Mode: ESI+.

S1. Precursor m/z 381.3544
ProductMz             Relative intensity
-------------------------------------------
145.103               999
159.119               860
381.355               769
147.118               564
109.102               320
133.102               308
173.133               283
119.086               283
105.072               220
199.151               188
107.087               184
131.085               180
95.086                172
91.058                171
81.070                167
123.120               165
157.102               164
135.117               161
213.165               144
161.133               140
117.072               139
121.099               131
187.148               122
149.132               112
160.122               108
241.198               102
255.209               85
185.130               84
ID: Likely formula C28H48O2 ([M+H-2H2O]+, ion C28H45+). Observed at 9.0 min.
Annotated peaks: m/z 81.070 C6H9+; m/z 95.086 C7H11+; m/z 105.072 C8H9+; m/z 107.087 C8H11+; m/z 109.102 C8H13+; m/z 117.072 C9H9+; m/z 119.086 C9H11+; m/z 131.085 C10H11+; m/z 133.102 C10H13+; m/z 135.117 C10H15+; m/z 145.103 C11H13+; m/z 147.118 C11H15+; m/z 149.132 C11H17+; m/z 157.102 C12H13+; m/z 159.119 C12H15+; m/z 161.133 C12H17+; m/z 173.133 C13H17+; m/z 187.148 C14H19+ loss of C14H26; m/z 199.151 C15H19+ loss of C13H26; m/z 213.165 C16H21+ loss of C12H24; m/z 241.198 C18H25+ loss of C10H20; m/z 255.209 C19H27+ loss of C9H18; m/z 381.355 C28H45+ precursor

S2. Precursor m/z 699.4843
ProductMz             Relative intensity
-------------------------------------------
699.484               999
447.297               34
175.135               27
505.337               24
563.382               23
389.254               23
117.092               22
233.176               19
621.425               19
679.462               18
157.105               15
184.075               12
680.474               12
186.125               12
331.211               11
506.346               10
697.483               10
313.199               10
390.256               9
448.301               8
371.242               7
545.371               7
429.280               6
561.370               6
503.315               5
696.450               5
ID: Ion formula probably C38H69NO8P+. The selected precursor is its M+1 isotope peak. Observed at 9.0 min.

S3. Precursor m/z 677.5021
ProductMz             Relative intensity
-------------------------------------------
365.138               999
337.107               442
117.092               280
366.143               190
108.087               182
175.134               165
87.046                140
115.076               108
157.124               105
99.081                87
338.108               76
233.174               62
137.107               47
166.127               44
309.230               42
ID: Ion formula probably C37H70N2NaO7+. A better scan would help confirm this. Observed at 9.0 min.

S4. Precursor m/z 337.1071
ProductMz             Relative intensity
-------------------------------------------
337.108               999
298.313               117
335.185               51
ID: Ion formula probably C18H18NaO5+. A better scan would help confirm this. Observed at 9.1 min.

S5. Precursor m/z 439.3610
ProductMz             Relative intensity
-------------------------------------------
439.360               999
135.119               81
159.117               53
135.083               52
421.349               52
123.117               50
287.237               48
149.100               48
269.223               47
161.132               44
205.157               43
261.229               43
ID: Ion formula probably C30H47O2+. Observed at 9.1 min.
Candidates for C30H46O2 [M+H]+, with the chance of each: Gypensapogenin C, CC(C)=C1CC=C(C2CCC3(C)C2CCC2C4(C)CCC(O)C(C)(C)C4CCC23C)C1=O 0.17; Momordicinin, CC1CCC23CCC4(C)C5(C)CCC6C(C)(C)C(=O)CCC6(C)C5C=CC4(OC2)C3C1C 0.06; not listed 0.77
Annotated peaks: m/z 123.117 C9H15+; m/z 135.083 C9H11O+; m/z 135.119 C10H15+; m/z 159.117 C12H15+; m/z 161.132 C12H17+; m/z 205.157 C14H21O+; m/z 287.237 C20H31O+ loss of C10H16O; m/z 421.349 C30H45O+ loss of H2O; m/z 439.360 C30H47O2+ precursor

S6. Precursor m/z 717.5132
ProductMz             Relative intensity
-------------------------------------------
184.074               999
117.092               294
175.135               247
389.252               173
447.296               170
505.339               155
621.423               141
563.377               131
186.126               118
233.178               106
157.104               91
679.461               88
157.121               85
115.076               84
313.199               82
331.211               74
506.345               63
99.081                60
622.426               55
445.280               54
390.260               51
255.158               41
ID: Candidate ion formulas, none certain: C46H69O6+ (score 0.14, explains 92%). Observed at 9.2 min.

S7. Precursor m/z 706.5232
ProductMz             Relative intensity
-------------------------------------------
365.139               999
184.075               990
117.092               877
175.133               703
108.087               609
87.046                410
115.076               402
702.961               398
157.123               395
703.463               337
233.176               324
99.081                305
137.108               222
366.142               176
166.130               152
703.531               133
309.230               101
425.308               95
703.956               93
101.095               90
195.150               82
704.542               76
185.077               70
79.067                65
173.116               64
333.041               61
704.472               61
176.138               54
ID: Small ions: 87.046 C4H7O2+. Observed at 9.2 min.

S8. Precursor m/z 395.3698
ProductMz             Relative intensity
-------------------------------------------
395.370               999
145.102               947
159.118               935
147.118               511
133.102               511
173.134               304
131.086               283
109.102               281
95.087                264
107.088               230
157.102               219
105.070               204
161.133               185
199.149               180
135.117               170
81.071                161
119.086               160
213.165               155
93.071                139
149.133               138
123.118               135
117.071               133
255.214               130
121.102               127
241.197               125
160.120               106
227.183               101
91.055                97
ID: Ion formula probably C29H47+. Observed at 9.2 min.
Candidates, with the chance of each: Ikshusterol, CCC(CCC(C)C1CCC2C3C(O)C=C4CC(O)CCC4(C)C3CCC12C)C(C)C as [M+H-2H2O]+ 0.19; Stigmast-4-ene-3,6-diol, CCC(CCC(C)C1CCC2C3CC(O)C4=CC(O)CCC4(C)C3CCC12C)C(C)C as [M+H-2H2O]+ 0.04; CCC(CCC(C)C1CCC2C3C=CC4=CC=CCC4(C)C3CCC12C)C(C)C as [M+H]+ 0.04; not listed 0.73
Annotated peaks: m/z 81.071 C6H9+; m/z 91.055 C7H7+; m/z 93.071 C7H9+; m/z 95.087 C7H11+; m/z 105.070 C8H9+; m/z 107.088 C8H11+; m/z 109.102 C8H13+; m/z 117.071 C9H9+; m/z 119.086 C9H11+; m/z 121.102 C9H13+; m/z 123.118 C9H15+; m/z 131.086 C10H11+; m/z 133.102 C10H13+; m/z 135.117 C10H15+; m/z 145.102 C11H13+; m/z 147.118 C11H15+; m/z 149.133 C11H17+; m/z 157.102 C12H13+; m/z 159.118 C12H15+; m/z 161.133 C12H17+; m/z 173.134 C13H17+; m/z 199.149 C15H19+ loss of C14H28; m/z 213.165 C16H21+ loss of C13H26; m/z 241.197 C18H25+ loss of C11H22; m/z 255.214 C19H27+ loss of C10H20; m/z 395.370 C29H47+ precursor

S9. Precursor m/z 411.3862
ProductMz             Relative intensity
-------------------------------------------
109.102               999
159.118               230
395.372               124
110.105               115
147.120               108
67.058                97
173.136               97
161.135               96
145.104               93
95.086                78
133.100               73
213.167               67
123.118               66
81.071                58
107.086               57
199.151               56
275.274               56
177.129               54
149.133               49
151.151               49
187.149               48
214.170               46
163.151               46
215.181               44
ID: Likely formula C26H50O3 ([M+H]+, ion C26H51O3+). A better scan would help confirm this. Observed at 9.3 min.
Annotated peaks: m/z 81.071 C6H9+; m/z 95.086 C7H11+; m/z 107.086 C8H11+; m/z 109.102 C8H13+; m/z 123.118 C9H15+; m/z 133.100 C10H13+; m/z 149.133 C11H17+; m/z 159.118 C12H15+; m/z 161.135 C12H17+; m/z 177.129 C12H17O+; m/z 187.149 C14H19+; m/z 215.181 C16H23+ loss of C10H28O3

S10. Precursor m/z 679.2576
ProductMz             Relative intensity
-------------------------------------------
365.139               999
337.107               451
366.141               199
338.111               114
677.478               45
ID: Candidate ion formulas, none certain: C28H43N2O17+ (score 0.11, explains 91%). Observed at 9.3 min.

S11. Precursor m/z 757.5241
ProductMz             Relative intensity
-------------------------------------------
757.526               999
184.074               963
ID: Ion formula probably C42H75N2NaO6P+. Another ion of the same compound would help confirm this. Observed at 9.4 min.

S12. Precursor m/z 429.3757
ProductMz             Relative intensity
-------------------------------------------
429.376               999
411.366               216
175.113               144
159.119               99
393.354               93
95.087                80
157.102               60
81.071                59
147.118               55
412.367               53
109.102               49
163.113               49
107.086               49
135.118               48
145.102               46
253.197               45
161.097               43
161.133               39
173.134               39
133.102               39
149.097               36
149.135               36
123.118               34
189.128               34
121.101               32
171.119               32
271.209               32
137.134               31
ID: Tentatively CCC(CCC(C)C1CCC2C3C(=O)C=C4CC(O)CCC4(C)C3CCC12C)C(C)C or a related isomer (C29H48O2, [M+H]+). Observed at 9.4 min.
Candidates for C29H48O2 [M+H]+, with the chance of each: CCC(CCC(C)C1CCC2C3C(=O)C=C4CC(O)CCC4(C)C3CCC12C)C(C)C 0.24; 6alpha-hydroxystigmast-4-en-3-one, CCC(CCC(C)C1CCC2C3CC(O)C4=CC(=O)CCC4(C)C3CCC12C)C(C)C 0.10; CCC(CCC(C)C1CCC2C3C(C=O)=C4CC(O)CCC4(C)C3CCC12C)C(C)C 0.05; not listed 0.61
Annotated peaks: m/z 81.071 C6H9+; m/z 95.087 C7H11+; m/z 107.086 C8H11+; m/z 109.102 C8H13+; m/z 121.101 C9H13+; m/z 123.118 C9H15+; m/z 133.102 C10H13+; m/z 135.118 C10H15+; m/z 137.134 C10H17+; m/z 145.102 C11H13+; m/z 147.118 C11H15+; m/z 149.097 C10H13O+; m/z 157.102 C12H13+; m/z 159.119 C12H15+; m/z 161.097 C11H13O+; m/z 161.133 C12H17+; m/z 163.113 C11H15O+; m/z 171.119 C13H15+; m/z 173.134 C13H17+; m/z 175.113 C12H15O+; m/z 189.128 C13H17O+; m/z 271.209 C19H27O+ loss of C10H22O; m/z 393.354 C29H45+ loss of 2 H2O; m/z 411.366 C29H47O+ loss of H2O; m/z 429.376 C29H49O2+ precursor

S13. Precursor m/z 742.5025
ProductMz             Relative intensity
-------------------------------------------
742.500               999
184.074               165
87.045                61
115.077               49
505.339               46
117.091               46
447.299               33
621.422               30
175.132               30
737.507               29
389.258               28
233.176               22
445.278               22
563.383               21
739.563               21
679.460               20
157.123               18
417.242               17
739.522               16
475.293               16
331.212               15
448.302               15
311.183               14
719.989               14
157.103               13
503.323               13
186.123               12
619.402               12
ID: Candidate ion formulas, none certain: C40H73NO9P+ (score 0.26, explains 88%). Small ions: 87.045 C4H7O2+. Observed at 9.6 min.

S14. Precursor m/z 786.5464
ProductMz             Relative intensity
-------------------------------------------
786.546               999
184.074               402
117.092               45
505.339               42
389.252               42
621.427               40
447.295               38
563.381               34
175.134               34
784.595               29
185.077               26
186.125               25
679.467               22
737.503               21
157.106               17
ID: Ion formula probably C44H78NNaO7P+. Another ion of the same compound would help confirm this. Observed at 9.6 min.
Annotated peaks: m/z 117.092 C6H13O2+; m/z 175.134 C9H19O3+; m/z 186.125 C11H17NNa+; m/z 786.546 C44H78NNaO7P+ precursor

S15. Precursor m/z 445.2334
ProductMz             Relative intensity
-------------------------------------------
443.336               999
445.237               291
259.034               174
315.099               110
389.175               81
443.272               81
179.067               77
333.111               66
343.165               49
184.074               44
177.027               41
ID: Ion formula probably C20H39NaO7P+. Much of the strong signal is not assigned to this ion. Observed at 9.7 min.

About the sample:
Organism: Homo sapiens
Acquired on: maXis
Preparation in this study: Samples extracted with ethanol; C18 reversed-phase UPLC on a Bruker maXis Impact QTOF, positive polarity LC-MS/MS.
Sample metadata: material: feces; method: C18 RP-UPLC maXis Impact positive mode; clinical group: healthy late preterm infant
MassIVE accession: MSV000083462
